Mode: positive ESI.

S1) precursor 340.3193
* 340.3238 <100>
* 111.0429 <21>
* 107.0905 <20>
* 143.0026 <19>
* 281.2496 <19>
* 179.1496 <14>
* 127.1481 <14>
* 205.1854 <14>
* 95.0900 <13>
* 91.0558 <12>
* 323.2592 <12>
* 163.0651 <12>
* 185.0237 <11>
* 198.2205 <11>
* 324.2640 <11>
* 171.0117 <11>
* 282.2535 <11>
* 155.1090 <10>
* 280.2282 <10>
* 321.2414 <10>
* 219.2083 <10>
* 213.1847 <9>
Best ion formula, uncertain: C21H42NO2+. Retention time: 6.3 min.

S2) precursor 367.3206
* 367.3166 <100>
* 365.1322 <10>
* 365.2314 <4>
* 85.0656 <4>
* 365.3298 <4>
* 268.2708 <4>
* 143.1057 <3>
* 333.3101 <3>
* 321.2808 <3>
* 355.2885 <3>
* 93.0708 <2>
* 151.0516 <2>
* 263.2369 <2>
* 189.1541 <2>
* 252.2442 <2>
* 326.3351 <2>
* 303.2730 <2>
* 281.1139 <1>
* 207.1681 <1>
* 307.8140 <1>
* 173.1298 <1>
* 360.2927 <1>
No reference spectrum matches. No confident formula. Precursor loses C2H6O to 321.2808. Low-mass fragments fit 93.0708 C7H9+, 85.0656 C5H9O+. Retention time: 8.2 min.

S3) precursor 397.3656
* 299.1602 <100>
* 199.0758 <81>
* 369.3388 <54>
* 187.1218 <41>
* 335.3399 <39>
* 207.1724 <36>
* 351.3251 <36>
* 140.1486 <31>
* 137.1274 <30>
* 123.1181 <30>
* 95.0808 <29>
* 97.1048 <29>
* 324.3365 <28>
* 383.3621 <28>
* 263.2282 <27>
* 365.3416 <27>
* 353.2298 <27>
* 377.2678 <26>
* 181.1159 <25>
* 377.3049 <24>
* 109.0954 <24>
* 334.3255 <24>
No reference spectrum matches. No confident formula. Precursor loses CH4O to 365.3416, C2H6O to 351.3251. Retention time: 9.0 min.

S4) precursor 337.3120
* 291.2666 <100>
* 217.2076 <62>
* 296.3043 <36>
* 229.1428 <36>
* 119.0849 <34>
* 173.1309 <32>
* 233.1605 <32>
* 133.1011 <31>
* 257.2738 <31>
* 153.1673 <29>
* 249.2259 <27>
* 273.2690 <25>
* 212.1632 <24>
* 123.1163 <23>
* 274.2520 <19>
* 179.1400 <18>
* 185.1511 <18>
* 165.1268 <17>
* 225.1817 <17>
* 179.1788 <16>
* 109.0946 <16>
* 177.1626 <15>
Best ion formula, uncertain: C22H41O2+. This scan alone may not settle the call. Retention time: 9.0 min.

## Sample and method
Sample origin: Homo sapiens
MS platform: maXis
Preparation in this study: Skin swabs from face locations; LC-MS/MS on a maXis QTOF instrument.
Run details: material: facial skin swab; time: day 14, 24 hours after use; treatment: Colgate facial cleanser
Project: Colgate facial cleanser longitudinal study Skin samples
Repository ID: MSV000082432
